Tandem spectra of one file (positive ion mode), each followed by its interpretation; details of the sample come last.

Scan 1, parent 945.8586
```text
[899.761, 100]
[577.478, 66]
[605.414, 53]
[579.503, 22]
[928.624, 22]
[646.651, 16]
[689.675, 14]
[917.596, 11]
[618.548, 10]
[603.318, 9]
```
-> Tentative composition C59H113N2O6+. This ion alone may not settle the call. Much of the strong signal is not assigned to this ion. Retention time: 24.9 min.

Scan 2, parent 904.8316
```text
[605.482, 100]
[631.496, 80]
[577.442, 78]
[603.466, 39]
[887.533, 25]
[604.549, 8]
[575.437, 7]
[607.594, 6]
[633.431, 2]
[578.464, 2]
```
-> Tentative composition C57H110NO6+. A better scan would help confirm this. Much of the strong signal is not assigned to this ion. Retention time: 25.1 min.

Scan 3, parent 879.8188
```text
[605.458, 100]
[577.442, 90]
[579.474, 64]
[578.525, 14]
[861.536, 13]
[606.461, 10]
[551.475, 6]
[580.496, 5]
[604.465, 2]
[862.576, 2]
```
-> Tentative composition C55H108NO6+. What was isolated is the M+1 isotope of that ion. Retention time: 25.2 min.

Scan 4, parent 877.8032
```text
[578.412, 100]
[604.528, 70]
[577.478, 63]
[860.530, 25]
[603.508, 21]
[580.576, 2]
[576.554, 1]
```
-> Tentative composition C55H106NO6+. What was isolated is the M+1 isotope of that ion. Retention time: 25.2 min.

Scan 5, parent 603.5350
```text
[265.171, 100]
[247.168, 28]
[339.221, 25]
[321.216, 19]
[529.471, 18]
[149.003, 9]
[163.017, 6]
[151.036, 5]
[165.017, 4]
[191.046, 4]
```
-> Tentative composition C39H71O4+. A better scan would help confirm this. Much of the strong signal is not assigned to this ion. Retention time: 25.2 min.

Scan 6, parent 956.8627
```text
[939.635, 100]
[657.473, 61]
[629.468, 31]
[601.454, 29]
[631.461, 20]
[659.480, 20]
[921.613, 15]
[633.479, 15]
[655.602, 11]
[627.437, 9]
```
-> Tentative composition C61H114NO6+. Much of the strong signal is not assigned to this ion. Retention time: 25.3 min.

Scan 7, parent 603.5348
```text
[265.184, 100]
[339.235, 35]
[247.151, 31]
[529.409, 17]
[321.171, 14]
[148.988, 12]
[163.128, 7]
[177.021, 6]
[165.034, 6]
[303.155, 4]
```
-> Tentative composition C39H71O4+. A better scan would help confirm this. Much of the strong signal is not assigned to this ion. Retention time: 25.4 min.

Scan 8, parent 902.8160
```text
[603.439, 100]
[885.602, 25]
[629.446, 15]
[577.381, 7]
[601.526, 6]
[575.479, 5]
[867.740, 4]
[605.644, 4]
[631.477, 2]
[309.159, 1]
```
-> Tentative composition C57H108NO6+. Much of the strong signal is not assigned to this ion. Retention time: 25.5 min.

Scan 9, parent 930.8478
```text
[631.588, 100] = C38H79O6+
[603.472, 40]
[913.611, 29]
[601.412, 12]
[657.423, 12]
[629.606, 11] = C39H81O5+
[605.546, 6] = C39H73O4+
[913.015, 5]
[607.351, 5]
[895.784, 4]
```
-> Tentative composition C59H112NO6+. Retention time: 25.6 min.

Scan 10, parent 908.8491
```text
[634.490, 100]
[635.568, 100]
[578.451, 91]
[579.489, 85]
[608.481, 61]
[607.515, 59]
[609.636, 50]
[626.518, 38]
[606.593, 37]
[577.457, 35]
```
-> Tentative composition C57H112NO6+. What was isolated is the M+2 isotope of that ion. Retention time: 25.6 min.

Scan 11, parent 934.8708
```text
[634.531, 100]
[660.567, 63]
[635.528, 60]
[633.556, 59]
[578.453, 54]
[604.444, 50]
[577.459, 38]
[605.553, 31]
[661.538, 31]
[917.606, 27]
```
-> Tentative composition C59H114NO6+. What was isolated is the M+2 isotope of that ion. Retention time: 25.7 min.

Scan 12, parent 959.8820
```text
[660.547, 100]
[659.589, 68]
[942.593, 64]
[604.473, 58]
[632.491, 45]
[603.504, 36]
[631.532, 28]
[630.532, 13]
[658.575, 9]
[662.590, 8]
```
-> Tentative composition C61H116NO6+. What was isolated is the M+1 isotope of that ion. Retention time: 25.8 min.

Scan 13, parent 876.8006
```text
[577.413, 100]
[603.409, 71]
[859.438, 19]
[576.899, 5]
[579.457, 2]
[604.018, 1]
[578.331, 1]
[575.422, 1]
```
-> Tentative composition C55H106NO6+. Much of the strong signal is not assigned to this ion. Retention time: 25.8 min.

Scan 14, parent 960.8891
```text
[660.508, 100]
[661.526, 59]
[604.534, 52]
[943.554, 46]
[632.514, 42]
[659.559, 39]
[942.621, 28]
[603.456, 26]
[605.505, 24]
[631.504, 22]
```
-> Tentative composition C61H116NO6+. What was isolated is the M+2 isotope of that ion. Retention time: 26.0 min.

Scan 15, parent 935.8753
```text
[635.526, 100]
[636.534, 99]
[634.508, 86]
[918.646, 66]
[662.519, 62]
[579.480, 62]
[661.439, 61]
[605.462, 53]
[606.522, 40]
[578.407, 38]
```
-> Tentative composition C58H115N2O6+. This ion alone may not settle the call. Much of the strong signal is not assigned to this ion. Retention time: 26.1 min.

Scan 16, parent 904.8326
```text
[605.660, 100] = C42H85O+
[631.549, 45]
[887.488, 36]
[603.414, 25]
[577.482, 22] = C36H65O5+
[888.158, 12]
[607.715, 12]
[599.394, 3]
[602.466, 3]
[648.495, 2]
```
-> Tentative composition C57H110NO6+. Confidence 0.59. Retention time: 26.1 min.

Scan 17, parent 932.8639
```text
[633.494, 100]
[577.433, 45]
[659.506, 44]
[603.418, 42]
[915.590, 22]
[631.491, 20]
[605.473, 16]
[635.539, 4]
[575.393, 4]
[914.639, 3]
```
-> Tentative composition C59H114NO6+. A better scan would help confirm this. Much of the strong signal is not assigned to this ion. Retention time: 26.4 min.

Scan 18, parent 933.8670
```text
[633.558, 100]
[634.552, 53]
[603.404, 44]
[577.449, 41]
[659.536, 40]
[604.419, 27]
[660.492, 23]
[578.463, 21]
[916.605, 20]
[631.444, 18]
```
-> Tentative composition C59H114NO6+. What was isolated is the M+1 isotope of that ion. Retention time: 26.4 min.

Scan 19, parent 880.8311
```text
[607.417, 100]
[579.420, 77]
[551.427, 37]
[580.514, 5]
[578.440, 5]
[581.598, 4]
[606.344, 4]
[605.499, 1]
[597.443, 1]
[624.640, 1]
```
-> Tentative composition C55H110NO6+. A better scan would help confirm this. Much of the strong signal is not assigned to this ion. Retention time: 26.4 min.

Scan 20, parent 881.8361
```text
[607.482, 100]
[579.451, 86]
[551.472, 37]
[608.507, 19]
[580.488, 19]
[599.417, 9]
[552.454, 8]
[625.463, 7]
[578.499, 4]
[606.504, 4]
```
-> Tentative composition C55H110NO6+. What was isolated is the M+1 isotope of that ion. Retention time: 26.4 min.

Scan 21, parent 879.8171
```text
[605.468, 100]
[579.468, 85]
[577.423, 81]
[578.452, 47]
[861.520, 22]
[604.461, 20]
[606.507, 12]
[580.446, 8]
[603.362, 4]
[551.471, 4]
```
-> Tentative composition C55H108NO6+. What was isolated is the M+1 isotope of that ion. Retention time: 26.4 min.

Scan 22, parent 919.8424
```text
[621.589, 100] = C39H77N2O3+
[648.474, 73]
[578.462, 69]
[622.522, 66]
[904.590, 66]
[634.462, 39]
[647.595, 38]
[633.673, 37]
[592.682, 30]
[577.183, 27]
```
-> Tentative composition C57H111N2O6+. This ion alone may not settle the call. Confidence 0.61. Retention time: 26.5 min.

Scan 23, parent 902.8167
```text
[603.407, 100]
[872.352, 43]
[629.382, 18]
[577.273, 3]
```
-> Tentative composition C57H108NO6+. Much of the strong signal is not assigned to this ion. Retention time: 26.5 min.

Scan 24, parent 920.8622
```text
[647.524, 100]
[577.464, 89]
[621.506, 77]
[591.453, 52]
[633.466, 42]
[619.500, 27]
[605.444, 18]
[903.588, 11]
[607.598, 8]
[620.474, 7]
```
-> Tentative composition C58H114NO6+. Much of the strong signal is not assigned to this ion. Retention time: 26.6 min.

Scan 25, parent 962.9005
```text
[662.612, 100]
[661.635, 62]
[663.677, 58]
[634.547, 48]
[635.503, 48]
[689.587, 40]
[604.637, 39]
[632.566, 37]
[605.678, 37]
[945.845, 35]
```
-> Tentative composition C61H118NO6+. What was isolated is the M+2 isotope of that ion. Confidence 0.60. Retention time: 26.6 min.

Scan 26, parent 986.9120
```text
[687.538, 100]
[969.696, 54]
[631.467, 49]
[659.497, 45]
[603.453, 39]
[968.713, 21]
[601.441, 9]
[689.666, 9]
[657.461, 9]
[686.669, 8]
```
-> Tentative composition C63H120NO6+. Much of the strong signal is not assigned to this ion. Retention time: 26.6 min.

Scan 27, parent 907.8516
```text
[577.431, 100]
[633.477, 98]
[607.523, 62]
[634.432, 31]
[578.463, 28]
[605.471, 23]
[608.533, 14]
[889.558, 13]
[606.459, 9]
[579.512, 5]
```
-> Tentative composition C57H112NO6+. What was isolated is the M+1 isotope of that ion. Retention time: 26.6 min.

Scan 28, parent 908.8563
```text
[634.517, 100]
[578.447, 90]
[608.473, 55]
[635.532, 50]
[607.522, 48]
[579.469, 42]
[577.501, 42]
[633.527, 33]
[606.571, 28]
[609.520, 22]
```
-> Tentative composition C57H112NO6+. What was isolated is the M+2 isotope of that ion. Retention time: 26.7 min.

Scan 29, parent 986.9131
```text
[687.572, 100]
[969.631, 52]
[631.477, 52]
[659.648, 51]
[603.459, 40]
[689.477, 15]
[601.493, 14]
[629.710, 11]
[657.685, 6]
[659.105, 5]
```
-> Tentative composition C63H120NO6+. Much of the strong signal is not assigned to this ion. Retention time: 26.9 min.

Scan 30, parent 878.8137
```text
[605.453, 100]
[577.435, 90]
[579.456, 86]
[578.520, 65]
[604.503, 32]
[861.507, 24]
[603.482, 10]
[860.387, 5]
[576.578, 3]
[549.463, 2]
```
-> Tentative composition C55H108NO6+. A better scan would help confirm this. Much of the strong signal is not assigned to this ion. Retention time: 26.9 min.

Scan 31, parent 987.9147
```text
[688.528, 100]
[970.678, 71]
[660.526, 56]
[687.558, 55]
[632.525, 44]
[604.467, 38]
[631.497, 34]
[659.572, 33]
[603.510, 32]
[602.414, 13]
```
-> Tentative composition C63H120NO6+. What was isolated is the M+1 isotope of that ion. Retention time: 27.0 min.

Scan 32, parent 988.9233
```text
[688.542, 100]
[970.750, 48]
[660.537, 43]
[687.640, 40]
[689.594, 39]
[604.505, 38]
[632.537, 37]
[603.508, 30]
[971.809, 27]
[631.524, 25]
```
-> Tentative composition C63H122NO6+. Much of the strong signal is not assigned to this ion. Retention time: 27.0 min.

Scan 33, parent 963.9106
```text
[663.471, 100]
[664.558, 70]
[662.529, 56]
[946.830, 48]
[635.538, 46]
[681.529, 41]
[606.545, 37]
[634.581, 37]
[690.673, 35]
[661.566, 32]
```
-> Tentative composition C61H120NO6+. What was isolated is the M+1 isotope of that ion. Retention time: 27.1 min.

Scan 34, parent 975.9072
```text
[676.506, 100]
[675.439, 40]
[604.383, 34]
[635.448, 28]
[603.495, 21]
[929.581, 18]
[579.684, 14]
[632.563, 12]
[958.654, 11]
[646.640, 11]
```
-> Tentative composition C61H119N2O6+. This ion alone may not settle the call. Much of the strong signal is not assigned to this ion. Retention time: 27.3 min.

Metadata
Source: Mus musculus
MS platform: LTQ-FT Thermo Scientific
Study design: Lipid droplets were isolated from hepatocytes of mice that were fed normal chow, fasted, or fed a high-fat diet. Lipidomic profiles of triacylglycerols and phospholipids were compared to see how nutritional stress changes the lipid droplet lipidome.
Treatment: fed high-fat diet
Method: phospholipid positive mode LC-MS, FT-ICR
Material: hepatocyte lipid droplets
Genotype: wild type
Title: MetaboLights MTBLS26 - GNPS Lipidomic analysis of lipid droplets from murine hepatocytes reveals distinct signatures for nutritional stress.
